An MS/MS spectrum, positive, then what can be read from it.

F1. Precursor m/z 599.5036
128.132: 2
198.952: 3
200.954: 3
271.814: 3
305.246: 11 C18H34NaO2+
317.213: 3
317.246: 100 C19H34NaO2+
475.390: 2
579.442: 2
599.502: 33 C37H68NaO4+ (precursor)
What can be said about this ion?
Ion formula probably C37H68NaO4+. Another ion of the same compound would help confirm this. Retention time: 434 s.

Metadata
Acquired on: Thermo Q Exactive Plus Orbitrap
Study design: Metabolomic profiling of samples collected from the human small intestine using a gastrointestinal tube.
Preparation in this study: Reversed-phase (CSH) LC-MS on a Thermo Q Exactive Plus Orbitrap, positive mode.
Run type: pooled QC
Title: ST001794 GI tube dataset CSHpos
Tags: small intestine
